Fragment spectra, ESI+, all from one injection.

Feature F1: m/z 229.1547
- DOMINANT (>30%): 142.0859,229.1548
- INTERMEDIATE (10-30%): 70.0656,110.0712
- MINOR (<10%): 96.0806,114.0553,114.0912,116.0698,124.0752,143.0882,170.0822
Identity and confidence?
Tentatively Tmap, CC(C(=O)N1CCCC1C(=O)[O-])[N+](C)(C)C (C11H21N2O3, [M]+). Estimated probability 0.68. Retention time: 0.4 min.
Peak formulas, by exact mass: 70.0656: C4H8N+; 96.0806: C6H10N+; 114.0553: C5H8NO2+; 116.0698: C5H10NO2+; 124.0752: C7H10NO+; 142.0859: C7H12NO2+ (C4H9NO lost); 229.1548: C11H21N2O3+ (precursor)
Structure candidates, most likely first: Tmap, CC(C(=O)N1CCCC1C(=O)[O-])[N+](C)(C)C as [M]+ (0.68); C[N+](C)(C)CCC(=O)N1CCCC1C(=O)O as [M]+ (in silico) (0.03); other (0.29)

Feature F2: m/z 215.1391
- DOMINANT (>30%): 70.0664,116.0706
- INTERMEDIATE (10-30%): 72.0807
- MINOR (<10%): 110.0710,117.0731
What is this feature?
[M+H]+ of C10H18N2O3; probably Valylproline, CC(C)C(N)C(=O)N1CCCC1C(=O)O or a near isomer. Estimated probability 0.76. Retention time: 0.4 min.
Peak formulas, by exact mass: 72.0807: C4H10N+; 116.0706: C5H10NO2+ (C5H9NO lost)
Structure candidates for C10H18N2O3 [M+H]+, most likely first: Valylproline, CC(C)C(N)C(=O)N1CCCC1C(=O)O (0.76); other (0.24)

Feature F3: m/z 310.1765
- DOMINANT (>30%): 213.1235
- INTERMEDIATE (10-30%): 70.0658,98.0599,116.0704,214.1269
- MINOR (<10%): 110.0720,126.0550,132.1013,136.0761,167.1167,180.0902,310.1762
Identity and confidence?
[M+H]+ of C15H23N3O4; probably Pro-Pro-Pro, O=C(O)C1CCCN1C(=O)C1CCCN1C(=O)C1CCCN1 or a near isomer. Likely class: Polypeptides. Estimated probability 0.76. Retention time: 0.4 min.
Peak formulas, by exact mass: 70.0658: C4H8N+; 98.0599: C5H8NO+; 116.0704: C5H10NO2+; 126.0550: C6H8NO2+; 136.0761: C8H10NO+; 213.1235: C10H17N2O3+ (C5H7NO lost); 310.1762: C15H24N3O4+ (precursor)
Structure candidates for C15H23N3O4 [M+H]+, most likely first: Pro-Pro-Pro, O=C(O)C1CCCN1C(=O)C1CCCN1C(=O)C1CCCN1 (0.76); other (0.24)

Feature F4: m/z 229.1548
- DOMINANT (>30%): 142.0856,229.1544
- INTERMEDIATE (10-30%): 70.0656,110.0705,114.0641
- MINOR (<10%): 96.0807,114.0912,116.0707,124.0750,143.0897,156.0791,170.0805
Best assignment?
Likely Tmap, CC(C(=O)N1CCCC1C(=O)[O-])[N+](C)(C)C (C11H21N2O3, [M]+). Estimated probability 0.76. Retention time: 0.4 min.
Peak formulas, by exact mass: 70.0656: C4H8N+ pyrrolinium (proline/pyrrolidine immonium); 96.0807: C6H10N+; 124.0750: C7H10NO+; 142.0856: C7H12NO2+ (C4H9NO lost); 170.0805: C8H12NO3+ (C3H9N lost); 229.1544: C11H21N2O3+ (precursor)
Structure candidates for C11H20N2O3 [M]+, most likely first: Tmap, CC(C(=O)N1CCCC1C(=O)[O-])[N+](C)(C)C (0.76); other (0.24)

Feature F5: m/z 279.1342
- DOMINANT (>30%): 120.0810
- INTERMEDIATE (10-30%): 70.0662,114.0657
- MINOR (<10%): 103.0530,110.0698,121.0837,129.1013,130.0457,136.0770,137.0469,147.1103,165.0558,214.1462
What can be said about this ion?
[M+H]+ of C14H18N2O4; a weak lead is tyrosyl-proline, NC(Cc1ccc(O)cc1)C(=O)N1CCCC1C(=O)O or something close to it. Likely class: Carboxylic acids and derivatives. A better scan would help confirm this. Estimated probability 0.62. Retention time: 0.5 min.
Peak formulas, by exact mass: 120.0810: C8H10N+; 129.1013: C6H13N2O+
Structure candidates for C14H18N2O4 [M+H]+, most likely first: tyrosyl-proline, NC(Cc1ccc(O)cc1)C(=O)N1CCCC1C(=O)O (0.62); NC(Cc1ccccc1)C(=O)N1CC(O)CC1C(=O)O (0.04); other (0.34)

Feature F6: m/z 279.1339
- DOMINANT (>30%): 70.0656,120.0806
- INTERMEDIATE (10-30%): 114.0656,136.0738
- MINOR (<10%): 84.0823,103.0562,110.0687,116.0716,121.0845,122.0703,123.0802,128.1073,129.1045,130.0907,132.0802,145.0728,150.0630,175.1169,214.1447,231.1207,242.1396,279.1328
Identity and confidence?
[M+H]+ of C14H18N2O4; a weak lead is tyrosyl-proline, NC(Cc1ccc(O)cc1)C(=O)N1CCCC1C(=O)O or something close to it. A better scan would help confirm this. Estimated probability 0.62. Retention time: 0.5 min.
Peak formulas, by exact mass: 70.0656: C4H8N+; 120.0806: C8H10N+; 128.1073: C7H14NO+; 132.0802: C9H10N+; 279.1328: C14H19N2O4+ (precursor)
Structure candidates for C14H18N2O4 [M+H]+, most likely first: tyrosyl-proline, NC(Cc1ccc(O)cc1)C(=O)N1CCCC1C(=O)O (0.62); NC(Cc1ccccc1)C(=O)N1CC(O)CC1C(=O)O (0.04); other (0.34)

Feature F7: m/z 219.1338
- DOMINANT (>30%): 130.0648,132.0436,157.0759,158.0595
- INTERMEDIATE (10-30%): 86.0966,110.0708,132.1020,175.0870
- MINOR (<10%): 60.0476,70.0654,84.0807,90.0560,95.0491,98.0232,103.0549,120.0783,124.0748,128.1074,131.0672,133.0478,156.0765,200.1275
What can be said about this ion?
Ion formula C9H19N2O4+; adduct and structure open. Some main peaks are unassigned, so the spectrum may be mixed. Retention time: 0.6 min.

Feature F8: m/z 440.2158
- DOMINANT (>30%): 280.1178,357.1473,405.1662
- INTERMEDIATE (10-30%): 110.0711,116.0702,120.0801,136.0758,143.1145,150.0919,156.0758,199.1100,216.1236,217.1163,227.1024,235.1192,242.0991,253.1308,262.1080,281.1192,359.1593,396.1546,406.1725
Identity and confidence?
Low-mass fragments fit 150.0919 C9H12NO+, 136.0758 C8H10NO+, 116.0702 C5H10NO2+, 110.0711 C5H8N3+. Often a marker: 136.0758 (tyrosine immonium), 110.0711 (histidine immonium); isomers are possible. Retention time: 0.7 min.

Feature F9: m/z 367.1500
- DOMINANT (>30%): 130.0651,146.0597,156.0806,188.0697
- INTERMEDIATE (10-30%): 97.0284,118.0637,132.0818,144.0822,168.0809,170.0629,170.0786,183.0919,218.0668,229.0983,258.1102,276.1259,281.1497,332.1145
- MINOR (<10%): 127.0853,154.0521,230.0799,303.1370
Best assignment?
Tentatively 1-beta-D-Glucopyranosyl-L-tryptophan, NC(Cc1cn(C2OC(CO)C(O)C(O)C2O)c2ccccc12)C(=O)O (C17H22N2O7, [M+H]+). Likely class: Nucleoside and nucleotide analogues. Estimated probability 0.69. Retention time: 0.8 min.
Peak formulas, by exact mass: 97.0284: C5H5O2+; 130.0651: C9H8N+; 146.0597: C9H8NO+; 156.0806: C11H10N+; 168.0809: C12H10N+; 183.0919: C12H11N2+; 188.0697: C11H10NO2+; 258.1102: C12H18O6+•; 281.1497: C14H21N2O4+ (C3H2O3 lost)
Structure candidates for C17H22N2O7 [M+H]+, most likely first: 1-beta-D-Glucopyranosyl-L-tryptophan, NC(Cc1cn(C2OC(CO)C(O)C(O)C2O)c2ccccc12)C(=O)O (0.69); Tryptophan 2-C-mannoside, NC(Cc1c(C2OC(CO)C(O)C(O)C2O)[nH]c2ccccc12)C(=O)O (0.09); other (0.22)

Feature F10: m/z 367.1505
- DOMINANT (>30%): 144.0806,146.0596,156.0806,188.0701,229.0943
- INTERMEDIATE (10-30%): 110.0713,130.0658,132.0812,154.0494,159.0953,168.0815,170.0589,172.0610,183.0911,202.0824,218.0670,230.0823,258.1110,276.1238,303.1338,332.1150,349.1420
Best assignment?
Tentatively 1-beta-D-Glucopyranosyl-L-tryptophan, NC(Cc1cn(C2OC(CO)C(O)C(O)C2O)c2ccccc12)C(=O)O (C17H22N2O7, [M+H]+). Estimated probability 0.70. Retention time: 0.8 min.
Peak formulas, by exact mass: 130.0658: C9H8N+; 132.0812: C9H10N+; 144.0806: C10H10N+; 146.0596: C9H8NO+; 154.0494: C7H8NO3+; 156.0806: C11H10N+; 168.0815: C12H10N+; 172.0610: C7H10NO4+; 183.0911: C12H11N2+; 188.0701: C11H10NO2+; 229.0943: C10H15NO5+•; 276.1238: C15H18NO4+ (C2H5NO3 lost); 303.1338: C16H19N2O4+ (CH2O2 + H2O lost)
Structure candidates for C17H22N2O7 [M+H]+, most likely first: 1-beta-D-Glucopyranosyl-L-tryptophan, NC(Cc1cn(C2OC(CO)C(O)C(O)C2O)c2ccccc12)C(=O)O (0.70); Tryptophan 2-C-mannoside, NC(Cc1c(C2OC(CO)C(O)C(O)C2O)[nH]c2ccccc12)C(=O)O (0.09); other (0.21)

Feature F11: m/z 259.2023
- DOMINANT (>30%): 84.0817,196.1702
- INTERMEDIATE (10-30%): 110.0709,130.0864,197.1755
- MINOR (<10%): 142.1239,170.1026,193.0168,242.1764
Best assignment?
Low-mass fragments fit 130.0864 C6H12NO2+. Retention time: 0.9 min.

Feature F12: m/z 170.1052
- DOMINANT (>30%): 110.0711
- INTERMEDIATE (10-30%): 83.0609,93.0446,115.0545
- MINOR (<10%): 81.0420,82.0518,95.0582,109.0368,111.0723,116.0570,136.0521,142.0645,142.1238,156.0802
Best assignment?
Low-mass fragments fit 110.0711 C5H8N3+, 93.0446 C5H5N2+, 83.0609 C4H7N2+. Often a marker: 110.0711 (histidine immonium); isomers are possible. Retention time: 0.9 min.

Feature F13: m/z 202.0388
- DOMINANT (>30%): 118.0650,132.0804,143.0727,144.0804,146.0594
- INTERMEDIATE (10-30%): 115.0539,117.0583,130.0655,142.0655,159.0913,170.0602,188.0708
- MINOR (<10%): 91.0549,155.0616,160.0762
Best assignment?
Not annotated. Retention time: 0.9 min.

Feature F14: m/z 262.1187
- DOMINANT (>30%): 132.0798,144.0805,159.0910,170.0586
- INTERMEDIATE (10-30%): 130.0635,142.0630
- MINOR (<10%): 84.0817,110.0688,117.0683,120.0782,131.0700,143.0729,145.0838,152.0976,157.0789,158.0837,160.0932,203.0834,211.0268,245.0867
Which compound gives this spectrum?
[M+H]+ of C13H15N3O3; probably Trp-gly, NC(Cc1c[nH]c2ccccc12)C(=O)NCC(=O)O or a near isomer. A better scan would help confirm this. Estimated probability 0.82. Retention time: 1.0 min.
Peak formulas, by exact mass: 131.0700: C6H11O3+; 132.0798: C9H10N+; 144.0805: C10H10N+; 159.0910: C10H11N2+
Structure candidates for C13H15N3O3 [M+H]+, most likely first: Trp-gly, NC(Cc1c[nH]c2ccccc12)C(=O)NCC(=O)O (0.82); other (0.18)

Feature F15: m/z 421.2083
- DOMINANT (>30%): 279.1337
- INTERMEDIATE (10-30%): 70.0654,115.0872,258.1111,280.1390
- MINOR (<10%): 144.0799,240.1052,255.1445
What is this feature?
Ion C20H29N4O6+, likely [M+H]+ of C20H28N4O6; structure open. Estimated probability 0.78. Retention time: 1.1 min.
Peak formulas, by exact mass: 70.0654: C4H8N+; 115.0872: C5H11N2O+; 144.0799: C10H10N+; 255.1445: C11H19N4O3+; 258.1111: C13H14N4O2+•; 279.1337: C14H19N2O4+

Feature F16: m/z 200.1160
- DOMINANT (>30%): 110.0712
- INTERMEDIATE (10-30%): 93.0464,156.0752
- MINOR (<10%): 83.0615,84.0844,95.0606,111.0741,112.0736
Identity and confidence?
Low-mass fragments fit 110.0712 C5H8N3+, 95.0606 C5H7N2+. Often a marker: 110.0712 (histidine immonium); isomers are possible. Retention time: 1.3 min.

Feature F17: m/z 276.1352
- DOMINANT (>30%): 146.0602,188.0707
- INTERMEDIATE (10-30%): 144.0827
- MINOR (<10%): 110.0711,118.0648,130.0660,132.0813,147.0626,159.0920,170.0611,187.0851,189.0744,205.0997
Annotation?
[M+H]+ of C14H17N3O3; probably Alanyl-tryptophan, CC(N)C(=O)NC(Cc1c[nH]c2ccccc12)C(=O)O or a near isomer. Estimated probability 0.71. Retention time: 1.6 min.
Peak formulas, by exact mass: 110.0711: C5H8N3+; 118.0648: C8H8N+; 130.0660: C9H8N+; 132.0813: C9H10N+; 146.0602: C9H8NO+; 159.0920: C10H11N2+; 188.0707: C11H10NO2+ (C3H8N2O lost)
Structure candidates for C14H17N3O3 [M+H]+, most likely first: Alanyl-tryptophan, CC(N)C(=O)NC(Cc1c[nH]c2ccccc12)C(=O)O (0.71); other (0.29)

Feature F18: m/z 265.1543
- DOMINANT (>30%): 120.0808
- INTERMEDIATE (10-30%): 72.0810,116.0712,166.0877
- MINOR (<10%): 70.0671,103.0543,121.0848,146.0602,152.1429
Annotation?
Ion C14H21N2O3+, likely [M+H]+ of C14H20N2O3; structure open. Estimated probability 0.99. Retention time: 2.0 min.
Peak formulas, by exact mass: 72.0810: C4H10N+; 103.0543: C8H7+; 116.0712: C5H10NO2+; 120.0808: C8H10N+; 152.1429: C10H18N+
Structure candidates for C14H20N2O3 [M+H]+, most likely first: Valylphenylalanine, CC(C)C(N)C(=O)NC(Cc1ccccc1)C(=O)O (0.10); other (0.90)

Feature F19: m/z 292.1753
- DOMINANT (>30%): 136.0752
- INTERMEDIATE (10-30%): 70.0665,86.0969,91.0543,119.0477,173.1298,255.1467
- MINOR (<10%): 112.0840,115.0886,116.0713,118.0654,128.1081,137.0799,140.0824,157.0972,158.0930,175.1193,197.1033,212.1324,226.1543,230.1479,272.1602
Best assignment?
Low-mass fragments fit 91.0543 C7H7+, 86.0969 C5H12N+. Often a marker: 91.0543 (benzyl or tropylium), 86.0969 (leucine or isoleucine immonium); isomers are possible. Ranked ion formulas (unconfirmed): C13H26NO6+, score 0.20. Retention time: 2.2 min.

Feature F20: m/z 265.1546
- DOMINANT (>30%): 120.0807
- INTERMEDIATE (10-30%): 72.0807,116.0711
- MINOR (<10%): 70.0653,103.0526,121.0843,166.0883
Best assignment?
Ion C14H21N2O3+, likely [M+H]+ of C14H20N2O3; structure open. Likely class: Carboxylic acids and derivatives. Estimated probability 0.97. Retention time: 2.3 min.
Peak formulas, by exact mass: 70.0653: C4H8N+; 72.0807: C4H10N+; 116.0711: C5H10NO2+; 120.0807: C8H10N+
Structure candidates for C14H20N2O3 [M+H]+, most likely first: Valylphenylalanine, CC(C)C(N)C(=O)NC(Cc1ccccc1)C(=O)O (0.10); other (0.90)

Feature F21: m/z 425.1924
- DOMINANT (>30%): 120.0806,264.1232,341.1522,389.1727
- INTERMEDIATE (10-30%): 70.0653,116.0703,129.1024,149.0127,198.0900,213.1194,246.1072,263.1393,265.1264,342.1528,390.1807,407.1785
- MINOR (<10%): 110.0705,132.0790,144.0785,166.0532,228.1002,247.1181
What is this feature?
Ion C20H29N2O8+, likely [M+H]+ of C20H28N2O8; structure open. Retention time: 2.8 min.

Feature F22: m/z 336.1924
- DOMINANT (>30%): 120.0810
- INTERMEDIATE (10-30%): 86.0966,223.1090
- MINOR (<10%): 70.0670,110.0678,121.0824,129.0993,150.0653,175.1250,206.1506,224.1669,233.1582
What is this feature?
Best ion formula, uncertain: C17H26N3O4+. This spectrum alone may not be enough to confirm it. Estimated probability 0.53. Retention time: 2.8 min.
Peak formulas, by exact mass: 86.0966: C5H12N+; 120.0810: C8H10N+; 150.0653: C7H8N3O+; 206.1506: C8H20N3O3+
Structure candidates for C17H25N3O4 [M+H]+, most likely first: Val-Ala-Phe, CC(NC(=O)C(N)C(C)C)C(=O)NC(Cc1ccccc1)C(=O)O (0.16); Ala-Val-Phe, CC(N)C(=O)NC(C(=O)NC(Cc1ccccc1)C(=O)O)C(C)C (0.05); other (0.79)

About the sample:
Source given for the study: food metagenome
Instrument: maXis
Extract: ethanol
Material: food and beverage
Method: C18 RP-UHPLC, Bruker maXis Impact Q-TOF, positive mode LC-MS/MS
Project: Global Foodomics dataset 3500
